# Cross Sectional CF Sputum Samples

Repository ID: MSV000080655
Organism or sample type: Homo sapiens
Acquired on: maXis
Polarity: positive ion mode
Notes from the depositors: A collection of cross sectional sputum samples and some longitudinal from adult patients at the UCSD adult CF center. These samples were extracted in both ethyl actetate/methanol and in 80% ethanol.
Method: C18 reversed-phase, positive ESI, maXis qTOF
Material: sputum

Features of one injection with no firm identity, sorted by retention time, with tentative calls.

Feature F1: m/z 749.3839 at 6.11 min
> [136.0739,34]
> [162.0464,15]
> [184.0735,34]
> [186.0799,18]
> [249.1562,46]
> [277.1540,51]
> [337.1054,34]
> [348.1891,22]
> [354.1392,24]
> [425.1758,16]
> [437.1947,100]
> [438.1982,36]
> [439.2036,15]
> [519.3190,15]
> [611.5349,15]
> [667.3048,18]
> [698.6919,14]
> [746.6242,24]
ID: No formula scored well. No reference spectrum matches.

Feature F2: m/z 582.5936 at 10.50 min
> [89.0608,5]
> [110.0689,4]
> [138.0650,4]
> [164.9207,8]
> [219.1662,5]
> [253.2248,4]
> [254.2467,5] <C16H32NO+>
> [281.0909,5]
> [281.2957,17] <C18H37N2+>
> [282.2798,100] <C18H36NO+>
> [283.2821,22]
> [284.2839,5]
> [299.3061,34] <C18H39N2O+>
> [299.3632,5]
> [300.3109,7]
> [310.3051,5]
> [537.5363,13] <C34H69N2O2+>
> [580.6411,5]
ID: Tentative composition C36H76N3O2+. (p = 0.58)

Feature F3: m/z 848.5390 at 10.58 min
> [146.9801,12] <C3HNO6+•>
> [166.9440,12]
> [184.0716,14]
> [185.0751,11]
> [242.9422,12] <C3H2NO10P+•>
> [507.2914,13]
> [524.3118,12]
> [557.7246,13]
> [568.0392,13]
> [570.9615,14]
> [576.5104,15]
> [595.8856,12]
> [598.4846,13]
> [648.6516,12]
> [721.4785,21]
> [780.5519,100]
> [781.5502,23]
> [781.6086,12]
ID: Tentative composition C45H80NNaO10P+. Another ion of the same compound would help confirm this. (p = 0.60)

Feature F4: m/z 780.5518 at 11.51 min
> [146.9817,48]
> [147.0143,15]
> [148.9823,14]
> [184.0723,46] <C5H15NO4P+>
> [189.0694,16] <C15H9+>
> [216.9214,21]
> [352.8998,14]
> [417.9187,14]
> [466.2355,14] <C24H37NO6P+>
> [575.5031,17] <C37H67O4+>
> [576.5125,21]
> [597.4860,49]
> [598.4971,14]
> [599.4824,16]
> [645.5457,22] <C41H73O5+>
> [721.4781,34] <C41H70O8P+>
> [722.4849,18] <C41H71O8P+•>
> [780.5488,100] <precursor>
ID: Likely the lipid PC 36:5 (C44H78NO8P, [M+H]+). (p = 0.83)

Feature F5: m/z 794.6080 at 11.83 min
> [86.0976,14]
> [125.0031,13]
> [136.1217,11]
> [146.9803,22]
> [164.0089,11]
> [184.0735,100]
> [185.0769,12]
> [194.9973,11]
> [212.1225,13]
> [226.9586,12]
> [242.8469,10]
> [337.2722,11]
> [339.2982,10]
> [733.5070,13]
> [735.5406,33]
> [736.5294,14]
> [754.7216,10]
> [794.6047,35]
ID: Tentative composition C46H85NO7P+.

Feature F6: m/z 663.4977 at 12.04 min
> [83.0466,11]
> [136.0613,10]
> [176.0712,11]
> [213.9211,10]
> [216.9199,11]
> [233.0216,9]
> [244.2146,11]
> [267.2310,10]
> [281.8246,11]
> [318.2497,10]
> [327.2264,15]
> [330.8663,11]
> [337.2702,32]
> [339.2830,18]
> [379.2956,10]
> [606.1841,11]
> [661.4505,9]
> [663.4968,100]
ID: No formula scored well. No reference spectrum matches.

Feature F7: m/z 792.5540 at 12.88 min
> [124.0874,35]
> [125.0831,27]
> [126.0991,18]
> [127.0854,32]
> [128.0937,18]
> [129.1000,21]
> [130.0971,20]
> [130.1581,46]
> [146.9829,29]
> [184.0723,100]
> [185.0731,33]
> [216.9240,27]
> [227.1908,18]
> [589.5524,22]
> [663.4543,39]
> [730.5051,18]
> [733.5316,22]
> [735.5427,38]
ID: Tentative composition C45H79NO8P+.

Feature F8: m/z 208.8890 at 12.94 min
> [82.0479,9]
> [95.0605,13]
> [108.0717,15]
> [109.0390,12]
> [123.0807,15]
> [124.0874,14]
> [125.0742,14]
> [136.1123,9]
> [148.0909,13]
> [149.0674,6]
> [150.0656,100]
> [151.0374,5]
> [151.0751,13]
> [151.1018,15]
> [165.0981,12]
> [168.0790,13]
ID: No formula scored well. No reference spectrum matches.

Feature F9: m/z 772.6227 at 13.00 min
> [104.1080,8] <C5H14NO+>
> [121.1067,8]
> [164.0104,7] <C4H7NO4P+>
> [172.0403,7] <C10H6NO2+>
> [184.0731,100] <C5H15NO4P+>
> [226.9519,9]
> [270.2623,8]
> [337.2605,7]
> [364.9287,7]
> [365.9966,8]
> [433.2570,8]
> [594.8154,7]
> [627.5384,7] <C41H71O4+>
> [709.5173,8]
> [711.5330,8]
> [731.5103,11]
> [770.4960,10]
> [772.6266,9] <precursor>
ID: Ion C44H87NO7P+, likely [M+H]+ of C44H86NO7P; structure open. (p = 0.75)
